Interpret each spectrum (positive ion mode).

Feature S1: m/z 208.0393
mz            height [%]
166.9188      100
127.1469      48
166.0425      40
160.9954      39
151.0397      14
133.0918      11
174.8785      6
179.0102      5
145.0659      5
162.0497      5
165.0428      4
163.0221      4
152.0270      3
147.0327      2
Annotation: Likely inorganic or metal-containing ion. A better scan would help confirm this. Retention 15.7 min.

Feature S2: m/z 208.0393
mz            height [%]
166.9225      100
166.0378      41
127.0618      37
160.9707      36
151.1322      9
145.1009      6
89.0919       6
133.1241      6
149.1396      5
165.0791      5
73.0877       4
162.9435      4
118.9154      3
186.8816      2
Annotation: Likely inorganic or metal-containing ion. A better scan would help confirm this. Retention 15.5 min.

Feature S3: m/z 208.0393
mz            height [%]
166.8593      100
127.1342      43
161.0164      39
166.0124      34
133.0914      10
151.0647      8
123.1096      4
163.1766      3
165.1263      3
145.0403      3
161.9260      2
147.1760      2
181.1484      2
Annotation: Likely inorganic or metal-containing ion. A better scan would help confirm this. Retention 15.4 min.

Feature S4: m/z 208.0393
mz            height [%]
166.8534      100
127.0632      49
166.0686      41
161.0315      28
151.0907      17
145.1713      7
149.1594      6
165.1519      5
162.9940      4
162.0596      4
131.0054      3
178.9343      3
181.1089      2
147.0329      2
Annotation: Likely inorganic or metal-containing ion. A better scan would help confirm this. Retention 15.5 min.

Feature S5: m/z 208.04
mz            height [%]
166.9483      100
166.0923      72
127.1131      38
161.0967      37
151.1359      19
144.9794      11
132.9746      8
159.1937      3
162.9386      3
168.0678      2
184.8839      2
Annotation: Likely inorganic or metal-containing ion. A better scan would help confirm this. Retention 15.5 min.

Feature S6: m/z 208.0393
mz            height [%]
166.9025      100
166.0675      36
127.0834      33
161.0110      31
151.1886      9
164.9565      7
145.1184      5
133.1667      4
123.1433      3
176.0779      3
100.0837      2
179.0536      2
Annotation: Likely inorganic or metal-containing ion. A better scan would help confirm this. Retention 15.5 min.

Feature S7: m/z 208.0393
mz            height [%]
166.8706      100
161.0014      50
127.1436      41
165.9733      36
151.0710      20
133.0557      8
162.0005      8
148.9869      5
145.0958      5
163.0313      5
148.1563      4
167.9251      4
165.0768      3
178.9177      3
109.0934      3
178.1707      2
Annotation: Likely inorganic or metal-containing ion. A better scan would help confirm this. Retention 15.6 min.

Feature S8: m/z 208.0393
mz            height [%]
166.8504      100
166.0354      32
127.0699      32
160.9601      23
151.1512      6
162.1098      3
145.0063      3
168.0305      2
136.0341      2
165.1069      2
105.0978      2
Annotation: Likely inorganic or metal-containing ion. A better scan would help confirm this. Retention 15.7 min.

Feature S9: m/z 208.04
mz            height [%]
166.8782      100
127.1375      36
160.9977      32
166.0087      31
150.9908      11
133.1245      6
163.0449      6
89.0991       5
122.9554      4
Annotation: Likely inorganic or metal-containing ion. A better scan would help confirm this. Retention 15.4 min.

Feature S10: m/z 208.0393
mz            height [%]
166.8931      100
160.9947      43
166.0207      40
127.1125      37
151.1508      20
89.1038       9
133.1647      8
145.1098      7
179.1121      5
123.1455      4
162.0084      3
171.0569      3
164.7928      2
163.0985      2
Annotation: Likely inorganic or metal-containing ion. A better scan would help confirm this. Retention 15.6 min.

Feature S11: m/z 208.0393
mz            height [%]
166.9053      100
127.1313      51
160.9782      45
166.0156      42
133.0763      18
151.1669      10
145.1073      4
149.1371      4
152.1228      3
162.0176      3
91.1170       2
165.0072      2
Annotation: Likely inorganic or metal-containing ion. A better scan would help confirm this. Retention 15.3 min.

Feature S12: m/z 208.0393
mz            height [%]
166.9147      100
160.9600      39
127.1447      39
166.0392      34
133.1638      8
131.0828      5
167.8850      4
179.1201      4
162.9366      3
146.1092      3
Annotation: Likely inorganic or metal-containing ion. A better scan would help confirm this. Retention 15.6 min.

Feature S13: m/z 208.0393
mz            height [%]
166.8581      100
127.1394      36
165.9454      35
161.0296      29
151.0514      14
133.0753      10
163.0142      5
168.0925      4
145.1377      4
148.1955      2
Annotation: Likely inorganic or metal-containing ion. Retention 15.7 min.

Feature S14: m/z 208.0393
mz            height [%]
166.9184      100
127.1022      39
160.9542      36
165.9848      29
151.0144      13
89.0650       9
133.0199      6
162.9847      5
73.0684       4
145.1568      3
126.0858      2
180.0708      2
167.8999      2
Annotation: Likely inorganic or metal-containing ion. A better scan would help confirm this. Retention 15.6 min.

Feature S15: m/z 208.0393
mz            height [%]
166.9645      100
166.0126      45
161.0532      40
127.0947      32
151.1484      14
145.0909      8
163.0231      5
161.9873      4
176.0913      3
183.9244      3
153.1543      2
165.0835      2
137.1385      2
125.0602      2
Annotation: Likely inorganic or metal-containing ion. A better scan would help confirm this. Retention 15.3 min.

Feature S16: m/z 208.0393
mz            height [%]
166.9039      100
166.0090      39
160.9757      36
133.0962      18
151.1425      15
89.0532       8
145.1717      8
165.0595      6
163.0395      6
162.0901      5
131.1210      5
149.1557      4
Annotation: Likely inorganic or metal-containing ion. A better scan would help confirm this. Retention 15.5 min.

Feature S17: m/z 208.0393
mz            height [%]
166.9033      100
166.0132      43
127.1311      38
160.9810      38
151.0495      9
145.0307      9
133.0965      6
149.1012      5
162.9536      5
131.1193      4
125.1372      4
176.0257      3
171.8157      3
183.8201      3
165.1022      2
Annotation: Likely inorganic or metal-containing ion. A better scan would help confirm this. Retention 15.4 min.

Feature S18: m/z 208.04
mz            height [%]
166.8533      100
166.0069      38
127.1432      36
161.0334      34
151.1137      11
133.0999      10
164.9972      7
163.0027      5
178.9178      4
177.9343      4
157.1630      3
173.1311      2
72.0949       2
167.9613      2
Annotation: Likely inorganic or metal-containing ion. A better scan would help confirm this. Retention 15.7 min.

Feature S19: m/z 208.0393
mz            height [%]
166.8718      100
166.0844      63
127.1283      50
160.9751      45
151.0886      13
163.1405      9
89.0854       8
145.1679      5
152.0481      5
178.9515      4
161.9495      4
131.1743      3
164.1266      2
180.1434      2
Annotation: Likely inorganic or metal-containing ion. A better scan would help confirm this. Retention 15.6 min.

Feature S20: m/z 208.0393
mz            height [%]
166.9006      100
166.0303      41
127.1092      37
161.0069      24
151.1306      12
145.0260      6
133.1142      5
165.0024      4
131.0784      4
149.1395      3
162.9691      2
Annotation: Likely inorganic or metal-containing ion. A better scan would help confirm this. Retention 15.4 min.

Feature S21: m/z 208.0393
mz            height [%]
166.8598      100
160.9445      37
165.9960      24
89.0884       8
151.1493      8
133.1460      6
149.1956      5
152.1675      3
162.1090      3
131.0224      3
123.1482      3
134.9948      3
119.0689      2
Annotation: Likely inorganic or metal-containing ion. A better scan would help confirm this. Retention 15.4 min.

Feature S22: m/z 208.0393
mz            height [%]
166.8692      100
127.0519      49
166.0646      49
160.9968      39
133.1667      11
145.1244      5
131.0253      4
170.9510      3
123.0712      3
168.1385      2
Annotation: Likely inorganic or metal-containing ion. A better scan would help confirm this. Retention 15.3 min.

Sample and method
Organism: Thalassiosira pseudonana
Instrument: Thermo Scientific LTQ FT Ultra
Extract: 90:10 water:acetonitrile
Method: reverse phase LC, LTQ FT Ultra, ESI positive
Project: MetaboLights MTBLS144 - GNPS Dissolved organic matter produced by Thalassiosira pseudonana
Keywords: Thalassiosira pseudonana
Repository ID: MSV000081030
